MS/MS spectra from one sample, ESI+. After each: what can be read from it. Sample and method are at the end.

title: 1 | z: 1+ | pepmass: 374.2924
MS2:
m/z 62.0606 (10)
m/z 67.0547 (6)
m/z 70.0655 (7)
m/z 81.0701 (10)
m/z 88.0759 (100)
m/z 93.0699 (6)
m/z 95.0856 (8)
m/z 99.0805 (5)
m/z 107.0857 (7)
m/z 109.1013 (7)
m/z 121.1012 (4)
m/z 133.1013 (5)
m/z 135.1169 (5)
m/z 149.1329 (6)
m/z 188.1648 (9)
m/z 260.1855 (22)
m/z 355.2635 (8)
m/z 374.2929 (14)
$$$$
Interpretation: Ranked ion formulas (unconfirmed): C20H40NO5+ (score 0.30, explains 92%). Small ions: 149.1329 C11H17+, 135.1169 C10H15+, 109.1013 C8H13+, 107.0857 C8H11+, 95.0856 C7H11+, 93.0699 C7H9+, 88.0759 C4H10NO+, 81.0701 C6H9+, 70.0655 C4H8N+, 67.0547 C5H7+, 62.0606 C2H8NO+. RT = 3.4 min

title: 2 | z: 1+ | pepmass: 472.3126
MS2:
m/z 59.0496 (8) "C3H7O+"
m/z 84.0810 (3)
m/z 87.0441 (5) "C4H7O2+"
m/z 89.0598 (4)
m/z 103.0391 (100) "C4H7O3+"
m/z 104.0424 (4)
m/z 107.0701 (4) "C4H11O3+"
m/z 119.0704 (10) "C5H11O3+"
m/z 119.0855 (3)
m/z 147.0652 (35) "C6H11O4+"
m/z 180.1021 (37) "C10H14NO2+"
m/z 181.1049 (4)
m/z 205.1070 (11) "C9H17O5+"
m/z 303.1693 (8)
m/z 347.1607 (13)
m/z 348.1627 (3)
m/z 427.2583 (5)
m/z 447.3453 (3)
$$$$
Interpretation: Best ion formula, uncertain: C21H46NO10+. Likely class: Carboxylic acids and derivatives. (p = 0.82). RT = 3.3 min

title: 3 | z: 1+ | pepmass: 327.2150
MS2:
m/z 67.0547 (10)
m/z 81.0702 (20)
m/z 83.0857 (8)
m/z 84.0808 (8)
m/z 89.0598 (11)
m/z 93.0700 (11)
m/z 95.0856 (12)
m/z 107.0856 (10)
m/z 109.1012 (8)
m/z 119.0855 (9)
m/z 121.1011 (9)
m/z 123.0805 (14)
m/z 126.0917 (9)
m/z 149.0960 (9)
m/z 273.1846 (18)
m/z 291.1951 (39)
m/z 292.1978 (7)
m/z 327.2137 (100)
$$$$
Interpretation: Mass differences fit 2 H2O to 291.1951, 3 H2O to 273.1846. Small ions: 126.0917 C7H12NO+, 119.0855 C9H11+, 109.1012 C8H13+, 107.0856 C8H11+, 95.0856 C7H11+, 93.0700 C7H9+, 89.0598 C4H9O2+, 84.0808 C5H10N+, 83.0857 C6H11+, 81.0702 C6H9+, 67.0547 C5H7+. Possible markers: 89.0598 (polyethylene glycol unit), 84.0808 (lysine or pipecolate immonium). RT = 3.3 min

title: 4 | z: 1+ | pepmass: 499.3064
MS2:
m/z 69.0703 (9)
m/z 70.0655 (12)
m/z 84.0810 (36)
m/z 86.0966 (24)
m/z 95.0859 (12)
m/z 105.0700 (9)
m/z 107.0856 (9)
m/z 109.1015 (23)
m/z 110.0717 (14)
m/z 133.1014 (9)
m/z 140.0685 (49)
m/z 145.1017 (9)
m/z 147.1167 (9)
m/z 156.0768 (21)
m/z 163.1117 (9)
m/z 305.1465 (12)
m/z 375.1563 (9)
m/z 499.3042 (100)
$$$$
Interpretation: Small ions: 156.0768 C6H10N3O2+, 147.1167 C11H15+, 145.1017 C11H13+, 133.1014 C10H13+, 109.1015 C8H13+, 107.0856 C8H11+, 105.0700 C8H9+, 95.0859 C7H11+, 86.0966 C5H12N+, 84.0810 C5H10N+, 70.0655 C4H8N+, 69.0703 C5H9+. Possible markers: 86.0966 (leucine or isoleucine immonium), 84.0810 (lysine or pipecolate immonium), 70.0655 (proline immonium). RT = 3.4 min

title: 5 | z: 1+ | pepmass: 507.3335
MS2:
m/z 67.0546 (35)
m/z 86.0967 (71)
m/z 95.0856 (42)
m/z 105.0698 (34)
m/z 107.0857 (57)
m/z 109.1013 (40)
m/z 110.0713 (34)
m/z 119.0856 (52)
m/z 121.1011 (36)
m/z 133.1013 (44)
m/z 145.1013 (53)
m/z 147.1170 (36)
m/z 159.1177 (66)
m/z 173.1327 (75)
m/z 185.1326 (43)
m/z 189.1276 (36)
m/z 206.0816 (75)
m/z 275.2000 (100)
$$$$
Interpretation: Small ions: 173.1327 C13H17+, 159.1177 C12H15+, 147.1170 C11H15+, 145.1013 C11H13+, 133.1013 C10H13+, 119.0856 C9H11+, 109.1013 C8H13+, 107.0857 C8H11+, 105.0698 C8H9+, 95.0856 C7H11+, 86.0967 C5H12N+, 67.0546 C5H7+. Possible markers: 86.0967 (leucine or isoleucine immonium). RT = 3.3 min

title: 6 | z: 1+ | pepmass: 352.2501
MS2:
m/z 81.0702 (5) "C6H9+"
m/z 84.0810 (4) "C5H10N+"
m/z 93.0701 (4) "C7H9+"
m/z 95.0856 (6) "C7H11+"
m/z 109.1014 (4) "C8H13+"
m/z 121.1010 (5)
m/z 145.1012 (3) "C11H13+"
m/z 173.1326 (3) "C13H17+"
m/z 204.1748 (9) "C14H22N+"
m/z 210.0596 (3)
m/z 267.2069 (6)
m/z 271.1696 (4) "C18H23O2+ (loss of C2H11NO2)"
m/z 290.2110 (5) "C18H28NO2+ (loss of C2H6O2)"
m/z 308.2207 (7) "C18H30NO3+ (loss of C2H4O)"
m/z 309.2209 (4)
m/z 333.2049 (4)
m/z 335.2340 (3)
m/z 352.2497 (100) "C20H34NO4+ (precursor)"
$$$$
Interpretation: Best ion formula, uncertain: C20H34NO4+. (p = 0.76). RT = 3.4 min

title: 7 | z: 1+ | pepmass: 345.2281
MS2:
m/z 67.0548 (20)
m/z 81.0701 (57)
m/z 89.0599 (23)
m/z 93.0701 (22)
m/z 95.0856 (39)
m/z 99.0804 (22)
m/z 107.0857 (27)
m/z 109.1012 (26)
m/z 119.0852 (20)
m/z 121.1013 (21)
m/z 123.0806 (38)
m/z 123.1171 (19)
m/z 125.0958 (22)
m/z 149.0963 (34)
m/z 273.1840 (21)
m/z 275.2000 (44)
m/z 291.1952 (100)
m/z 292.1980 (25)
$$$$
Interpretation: Mass differences fit 3 H2O to 291.1952. Small ions: 123.1171 C9H15+, 119.0852 C9H11+, 109.1012 C8H13+, 107.0857 C8H11+, 95.0856 C7H11+, 93.0701 C7H9+, 89.0599 C4H9O2+, 81.0701 C6H9+, 67.0548 C5H7+. Possible markers: 89.0599 (polyethylene glycol unit). RT = 3.3 min

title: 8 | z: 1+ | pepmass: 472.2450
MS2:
m/z 59.0497 (6) "C3H7O+"
m/z 86.0965 (2)
m/z 87.0441 (4) "C4H7O2+"
m/z 95.0855 (2)
m/z 103.0391 (57) "C4H7O3+"
m/z 107.0703 (2)
m/z 119.0705 (5) "C5H11O3+"
m/z 124.0758 (5) "C7H10NO+"
m/z 147.0653 (20) "C6H11O4+"
m/z 159.1166 (3)
m/z 168.0654 (6) "C8H10NO3+"
m/z 180.1020 (100) "C10H14NO2+"
m/z 181.1056 (10)
m/z 205.1074 (7) "C9H17O5+"
m/z 303.1696 (22) "C17H23N2O3+"
m/z 304.1724 (4)
m/z 347.1605 (31) "C18H23N2O5+"
m/z 348.1630 (6)
$$$$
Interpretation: Best ion formula, uncertain: C25H34N3O6+. The call may need more than this one scan. (p = 0.63). RT = 3.3 min.
Candidates for C25H33N3O6 [M+H]+, with the chance of each: O=C(C=Cc1ccc(O)c(O)c1)NCCCCNCCCNC(=O)CCc1ccc(O)c(O)c1, p=10% | NCCCCN(CCCNC(=O)CCc1ccc(O)c(O)c1)C(=O)C=Cc1ccc(O)c(O)c1 (in silico), p=3% | none of these, p=87%

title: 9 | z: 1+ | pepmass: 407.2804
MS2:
m/z 81.0701 (28) "C6H9+"
m/z 95.0856 (33) "C7H11+"
m/z 96.0445 (59)
m/z 107.0857 (26) "C8H11+"
m/z 145.1013 (37) "C11H13+"
m/z 159.1170 (27) "C12H15+"
m/z 211.1488 (28) "C16H19+"
m/z 213.1638 (26) "C16H21+"
m/z 307.2411 (40) "C23H31+"
m/z 325.2518 (48) "C23H33O+ (loss of CH6O4)"
m/z 335.2367 (26) "C24H31O+ (loss of H8O4)"
m/z 343.2629 (31) "C23H35O2+ (loss of CH2O2 + H2O)"
m/z 353.2479 (100) "C24H33O2+ (loss of 3 H2O)"
m/z 354.2528 (33)
m/z 355.2644 (50)
m/z 371.2587 (57) "C24H35O3+ (loss of 2 H2O)"
m/z 373.2732 (53)
m/z 389.2708 (28) "C24H37O4+ (loss of H2O)"
$$$$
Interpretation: [M+H]+ of C24H38O5; a weak lead is 3-alpha-7-beta-12-keto, CC(CCC(=O)O)C1CCC2C3C(O)CC4CC(O)CCC4(C)C3CC(=O)C12C or something close to it. Likely class: Steroids and steroid derivatives. (p = 0.64). RT = 3.4 min.
Candidates for C24H38O5 [M+H]+, with the chance of each: 3-alpha-7-beta-12-keto, CC(CCC(=O)O)C1CCC2C3C(O)CC4CC(O)CCC4(C)C3CC(=O)C12C, p=20% | CC(CCC(=O)O)C1CCC2C3C(=O)CC4CC(O)CCC4(C)C3C(O)CC12C, p=6% | 3alpha,12beta-Dihydroxy-11-oxo-5beta-cholan-24-oic Acid, CC(CCC(=O)O)C1CCC2C3CCC4CC(O)CCC4(C)C3C(=O)C(O)C12C, p=4% | none of these, p=70%

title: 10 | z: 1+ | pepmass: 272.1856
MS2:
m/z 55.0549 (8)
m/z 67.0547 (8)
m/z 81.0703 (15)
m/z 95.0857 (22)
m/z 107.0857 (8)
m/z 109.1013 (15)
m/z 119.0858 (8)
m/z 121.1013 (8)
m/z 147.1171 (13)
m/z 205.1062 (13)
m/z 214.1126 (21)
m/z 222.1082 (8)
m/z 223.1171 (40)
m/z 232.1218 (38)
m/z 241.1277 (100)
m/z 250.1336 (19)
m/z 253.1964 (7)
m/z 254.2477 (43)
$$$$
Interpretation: Likely formula C14H22O4 ([M+NH4]+, ion C14H26NO4+). Some main peaks are unassigned, so the spectrum may be mixed. RT = 3.4 min

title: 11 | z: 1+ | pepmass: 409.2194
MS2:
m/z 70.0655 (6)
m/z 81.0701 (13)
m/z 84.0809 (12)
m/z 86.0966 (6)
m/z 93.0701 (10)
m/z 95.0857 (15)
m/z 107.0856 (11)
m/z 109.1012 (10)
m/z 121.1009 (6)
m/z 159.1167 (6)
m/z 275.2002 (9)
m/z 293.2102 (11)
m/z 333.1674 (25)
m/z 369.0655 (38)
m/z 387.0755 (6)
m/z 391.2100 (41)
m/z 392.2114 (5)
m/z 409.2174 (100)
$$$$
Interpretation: Mass differences fit H2O to 391.2100. Small ions: 159.1167 C12H15+, 109.1012 C8H13+, 107.0856 C8H11+, 95.0857 C7H11+, 93.0701 C7H9+, 86.0966 C5H12N+, 84.0809 C5H10N+, 81.0701 C6H9+, 70.0655 C4H8N+. Possible markers: 84.0809 (lysine or pipecolate immonium). RT = 3.3 min

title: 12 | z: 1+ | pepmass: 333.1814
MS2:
m/z 69.0701 (10) "C5H9+"
m/z 81.0701 (14) "C6H9+"
m/z 95.0856 (11) "C7H11+"
m/z 105.0336 (10) "C7H5O+"
m/z 107.0857 (10) "C8H11+"
m/z 109.1012 (15) "C8H13+"
m/z 133.1013 (9) "C10H13+"
m/z 137.0960 (9) "C9H13O+"
m/z 149.0599 (100) "C9H9O2+"
m/z 150.0630 (11)
m/z 245.1281 (10) "C14H17N2O2+ (loss of C4H8O2)"
m/z 257.1649 (91) "C16H21N2O+ (loss of C2H4O3)"
m/z 258.1682 (16)
m/z 272.2001 (10)
m/z 286.1877 (13)
m/z 301.1534 (31) "C17H21N2O3+ (loss of CH4O)"
m/z 302.1598 (12)
m/z 333.1792 (52) "C18H25N2O4+ (precursor)"
$$$$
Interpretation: Best ion formula, uncertain: C18H25N2O4+. (p = 0.59). RT = 3.4 min

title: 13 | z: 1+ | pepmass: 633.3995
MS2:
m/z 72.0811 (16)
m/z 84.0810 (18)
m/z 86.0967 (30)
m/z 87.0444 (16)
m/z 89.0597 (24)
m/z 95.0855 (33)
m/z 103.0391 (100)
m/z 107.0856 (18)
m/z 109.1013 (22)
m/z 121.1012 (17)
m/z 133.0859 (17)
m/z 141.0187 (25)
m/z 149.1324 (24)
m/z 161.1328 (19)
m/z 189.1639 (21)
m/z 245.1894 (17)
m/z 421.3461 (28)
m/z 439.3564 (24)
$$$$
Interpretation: Small ions: 161.1328 C12H17+, 149.1324 C11H17+, 109.1013 C8H13+, 107.0856 C8H11+, 103.0391 C4H7O3+, 95.0855 C7H11+, 89.0597 C4H9O2+, 87.0444 C4H7O2+, 86.0967 C5H12N+, 84.0810 C5H10N+, 72.0811 C4H10N+. Possible markers: 89.0597 (polyethylene glycol unit), 86.0967 (leucine or isoleucine immonium), 84.0810 (lysine or pipecolate immonium). RT = 3.3 min

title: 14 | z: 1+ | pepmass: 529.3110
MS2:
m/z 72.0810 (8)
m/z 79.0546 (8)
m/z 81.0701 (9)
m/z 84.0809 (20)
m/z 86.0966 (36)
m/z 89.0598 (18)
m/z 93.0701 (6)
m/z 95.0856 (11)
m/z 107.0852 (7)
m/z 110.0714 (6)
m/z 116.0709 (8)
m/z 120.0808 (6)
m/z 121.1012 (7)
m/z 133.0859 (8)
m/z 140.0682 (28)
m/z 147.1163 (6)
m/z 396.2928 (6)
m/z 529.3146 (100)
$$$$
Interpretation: Small ions: 147.1163 C11H15+, 120.0808 C8H10N+, 116.0709 C5H10NO2+, 107.0852 C8H11+, 95.0856 C7H11+, 93.0701 C7H9+, 89.0598 C4H9O2+, 86.0966 C5H12N+, 84.0809 C5H10N+, 81.0701 C6H9+, 79.0546 C6H7+, 72.0810 C4H10N+. Possible markers: 120.0808 (phenylalanine immonium), 89.0598 (polyethylene glycol unit), 86.0966 (leucine or isoleucine immonium). RT = 3.3 min

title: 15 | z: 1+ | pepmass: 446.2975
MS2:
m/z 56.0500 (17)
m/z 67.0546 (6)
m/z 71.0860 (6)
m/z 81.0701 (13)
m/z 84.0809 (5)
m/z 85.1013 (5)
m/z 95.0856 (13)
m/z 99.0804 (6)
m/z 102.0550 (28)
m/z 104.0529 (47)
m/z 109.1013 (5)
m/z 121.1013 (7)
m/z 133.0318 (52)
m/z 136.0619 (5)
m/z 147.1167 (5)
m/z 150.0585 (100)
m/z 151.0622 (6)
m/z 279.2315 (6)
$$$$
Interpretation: Small ions: 147.1167 C11H15+, 109.1013 C8H13+, 102.0550 C4H8NO2+, 95.0856 C7H11+, 81.0701 C6H9+, 71.0860 C5H11+, 67.0546 C5H7+, 56.0500 C3H6N+. RT = 3.3 min

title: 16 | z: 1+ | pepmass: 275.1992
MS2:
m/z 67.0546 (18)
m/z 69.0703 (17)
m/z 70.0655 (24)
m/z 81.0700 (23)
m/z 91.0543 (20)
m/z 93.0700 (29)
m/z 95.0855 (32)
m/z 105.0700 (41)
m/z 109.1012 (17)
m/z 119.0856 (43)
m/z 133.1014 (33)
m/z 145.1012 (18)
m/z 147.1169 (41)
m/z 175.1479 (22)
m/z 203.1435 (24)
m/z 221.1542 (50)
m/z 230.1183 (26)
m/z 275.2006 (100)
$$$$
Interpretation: Small ions: 147.1169 C11H15+, 145.1012 C11H13+, 133.1014 C10H13+, 119.0856 C9H11+, 109.1012 C8H13+, 105.0700 C8H9+, 95.0855 C7H11+, 93.0700 C7H9+, 91.0543 C7H7+, 81.0700 C6H9+, 70.0655 C4H8N+, 69.0703 C5H9+, 67.0546 C5H7+. Possible markers: 91.0543 (benzyl or tropylium), 70.0655 (proline immonium). RT = 3.3 min

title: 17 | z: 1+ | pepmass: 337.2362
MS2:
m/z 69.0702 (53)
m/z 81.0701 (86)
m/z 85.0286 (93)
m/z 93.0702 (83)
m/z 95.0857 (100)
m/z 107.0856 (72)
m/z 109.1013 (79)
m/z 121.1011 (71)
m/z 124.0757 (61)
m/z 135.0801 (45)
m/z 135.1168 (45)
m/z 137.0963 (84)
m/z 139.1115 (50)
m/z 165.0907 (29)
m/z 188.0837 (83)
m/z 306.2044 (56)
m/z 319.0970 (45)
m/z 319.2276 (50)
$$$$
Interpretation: Small ions: 135.1168 C10H15+, 109.1013 C8H13+, 107.0856 C8H11+, 95.0857 C7H11+, 93.0702 C7H9+, 85.0286 C4H5O2+, 81.0701 C6H9+, 69.0702 C5H9+. RT = 3.4 min

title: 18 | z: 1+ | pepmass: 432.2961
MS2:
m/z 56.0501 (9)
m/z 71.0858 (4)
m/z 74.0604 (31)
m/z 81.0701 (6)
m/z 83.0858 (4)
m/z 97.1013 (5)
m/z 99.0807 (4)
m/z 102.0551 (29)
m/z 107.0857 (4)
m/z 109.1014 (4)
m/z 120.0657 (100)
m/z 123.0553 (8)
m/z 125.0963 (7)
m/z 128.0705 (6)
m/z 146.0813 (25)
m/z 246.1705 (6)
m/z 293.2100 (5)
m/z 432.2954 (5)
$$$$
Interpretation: Ranked ion formulas (unconfirmed): C22H42NO7+ (score 0.59, explains 89%). If C22H42NO7+: assigned ions: 246.1705 C12H24NO4+, 146.0813 C6H12NO3+, 128.0705 C6H10NO2+, 125.0963 C8H13O+, 120.0657 C4H10NO3+, 107.0857 C8H11+, 102.0551 C4H8NO2+, 99.0807 C6H11O+, 97.1013 C7H13+, 81.0701 C6H9+, 74.0604 C3H8NO+, 56.0501 C3H6N+. RT = 3.3 min

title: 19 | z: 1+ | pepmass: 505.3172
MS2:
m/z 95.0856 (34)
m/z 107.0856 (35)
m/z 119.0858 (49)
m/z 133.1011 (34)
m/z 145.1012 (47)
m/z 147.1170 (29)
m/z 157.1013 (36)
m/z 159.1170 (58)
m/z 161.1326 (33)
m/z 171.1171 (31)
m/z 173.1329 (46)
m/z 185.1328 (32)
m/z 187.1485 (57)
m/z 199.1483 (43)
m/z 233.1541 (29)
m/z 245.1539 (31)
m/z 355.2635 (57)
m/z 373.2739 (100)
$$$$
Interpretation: Mass differences fit C5H8O4 to 373.2739. Small ions: 173.1329 C13H17+, 171.1171 C13H15+, 161.1326 C12H17+, 159.1170 C12H15+, 157.1013 C12H13+, 147.1170 C11H15+, 145.1012 C11H13+, 133.1011 C10H13+, 119.0858 C9H11+, 107.0856 C8H11+, 95.0856 C7H11+. RT = 3.4 min

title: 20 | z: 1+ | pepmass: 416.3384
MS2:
m/z 55.0548 (2) "C4H7+"
m/z 60.0813 (6) "C3H10N+"
m/z 69.0703 (2) "C5H9+"
m/z 71.0859 (5) "C5H11+"
m/z 72.0812 (1) "C4H10N+"
m/z 81.0701 (2) "C6H9+"
m/z 83.0858 (2) "C6H11+"
m/z 86.0602 (4) "C4H8NO+"
m/z 87.0442 (2) "C4H7O2+"
m/z 95.0856 (2) "C7H11+"
m/z 97.1013 (3) "C7H13+"
m/z 99.0806 (4) "C6H11O+"
m/z 102.0914 (28) "C5H12NO+"
m/z 104.1071 (6) "C5H14NO+"
m/z 107.0857 (2) "C8H11+"
m/z 109.1013 (2) "C8H13+"
m/z 125.0962 (3) "C8H13O+"
m/z 416.3374 (100) "C23H46NO5+ (precursor)"
$$$$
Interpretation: Best ion formula, uncertain: C23H46NO5+. (p = 0.85). RT = 3.4 min

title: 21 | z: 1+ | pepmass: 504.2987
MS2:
m/z 81.0703 (13) "C6H9+"
m/z 86.0966 (10) "C5H12N+"
m/z 95.0857 (11) "C7H11+"
m/z 98.0602 (33) "C5H8NO+"
m/z 104.0530 (45) "C4H10NS+"
m/z 105.0699 (11) "C8H9+"
m/z 107.0855 (15) "C8H11+"
m/z 119.0858 (13) "C9H11+"
m/z 133.1014 (12) "C10H13+"
m/z 144.0657 (100) "C6H10NO3+"
m/z 146.0635 (53) "C6H12NOS+"
m/z 150.0584 (36) "C5H12NO2S+"
m/z 159.1172 (14) "C12H15+"
m/z 161.1327 (13) "C12H17+"
m/z 173.1326 (14) "C13H17+"
m/z 174.0585 (34) "C7H12NO2S+"
m/z 191.1439 (12) "C13H19O+"
m/z 192.0689 (48) "C7H14NO3S+"
$$$$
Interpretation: Likely formula C25H45NO7S ([M+H]+, ion C25H46NO7S+). (p = 0.74). RT = 3.3 min

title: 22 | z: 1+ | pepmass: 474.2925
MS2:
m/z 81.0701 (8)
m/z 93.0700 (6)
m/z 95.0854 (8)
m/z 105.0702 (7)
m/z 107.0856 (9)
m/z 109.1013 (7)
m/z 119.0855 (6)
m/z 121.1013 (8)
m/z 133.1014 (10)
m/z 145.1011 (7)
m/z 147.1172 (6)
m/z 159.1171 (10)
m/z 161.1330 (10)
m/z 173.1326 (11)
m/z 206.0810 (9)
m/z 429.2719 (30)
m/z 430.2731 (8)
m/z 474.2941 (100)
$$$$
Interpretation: Mass differences fit CH3NO to 429.2719. Small ions: 173.1326 C13H17+, 161.1330 C12H17+, 159.1171 C12H15+, 147.1172 C11H15+, 145.1011 C11H13+, 133.1014 C10H13+, 119.0855 C9H11+, 109.1013 C8H13+, 107.0856 C8H11+, 105.0702 C8H9+, 95.0854 C7H11+, 93.0700 C7H9+, 81.0701 C6H9+. RT = 3.4 min

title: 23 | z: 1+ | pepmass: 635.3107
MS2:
m/z 59.0497 (9) "C3H7O+"
m/z 70.0656 (7) "C4H8N+"
m/z 72.0812 (7) "C4H10N+"
m/z 84.0809 (7) "C5H10N+"
m/z 86.0967 (20) "C5H12N+"
m/z 87.0442 (17) "C4H7O2+"
m/z 89.0599 (100)
m/z 95.0856 (8) "C7H11+"
m/z 133.0859 (61)
m/z 140.0687 (19) "C5H8N4O+•"
m/z 141.0174 (6)
m/z 177.1122 (7)
m/z 297.1250 (7) "C17H17N2O3+"
m/z 337.1177 (22) "C19H17N2O4+"
m/z 338.1245 (16) "C16H20NO7+"
m/z 339.1333 (21) "C19H19N2O4+"
m/z 462.2015 (19) "C26H28N3O5+"
m/z 603.2805 (7) "C33H39N4O7+ (loss of CH4O)"
$$$$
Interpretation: Likely formula C34H42N4O8 ([M+H]+, ion C34H43N4O8+). A better scan would help confirm this. (p = 0.78). RT = 3.4 min

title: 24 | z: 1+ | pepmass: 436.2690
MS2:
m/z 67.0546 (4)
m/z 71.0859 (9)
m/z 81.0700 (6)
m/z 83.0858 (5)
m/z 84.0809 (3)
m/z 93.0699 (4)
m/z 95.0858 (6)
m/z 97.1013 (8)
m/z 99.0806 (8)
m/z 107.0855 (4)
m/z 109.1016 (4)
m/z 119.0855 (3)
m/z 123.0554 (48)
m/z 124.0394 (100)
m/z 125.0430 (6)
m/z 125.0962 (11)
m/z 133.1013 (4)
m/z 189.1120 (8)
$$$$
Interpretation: Small ions: 97.1013 C7H13+, 95.0858 C7H11+, 81.0700 C6H9+, 71.0859 C5H11+. RT = 3.4 min

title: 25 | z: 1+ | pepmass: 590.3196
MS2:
m/z 70.0656 (6) "C4H8N+"
m/z 72.0812 (7) "C4H10N+"
m/z 76.0221 (5)
m/z 84.0810 (6) "C5H10N+"
m/z 86.0967 (26) "C5H12N+"
m/z 89.0599 (60)
m/z 93.0702 (4)
m/z 105.0005 (6)
m/z 107.0499 (4)
m/z 110.0714 (4)
m/z 122.0271 (100)
m/z 133.0858 (28)
m/z 177.1120 (6)
m/z 206.1177 (7) "C12H16NO2+"
m/z 277.1896 (5)
m/z 343.1650 (37) "C19H23N2O4+"
m/z 469.2942 (5) "C29H41O5+"
m/z 590.3143 (11)
$$$$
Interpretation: Best ion formula, uncertain: C34H44N3O6+. A better scan would help confirm this. (p = 0.73). RT = 3.4 min.
Candidates for C34H43N3O6 [M+H]+, with the chance of each: O=C(CCc1ccc(O)cc1)NCCCCN(CCCNC(=O)CCc1ccc(O)cc1)C(=O)CCc1ccc(O)cc1 (in silico), p=12% | none of these, p=88%

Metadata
Source: Mus musculus
Instrument: Q Exactive
Method: C18 UHPLC, Q Exactive, positive mode
Material: feces
Strain: C57BL/6N
Study: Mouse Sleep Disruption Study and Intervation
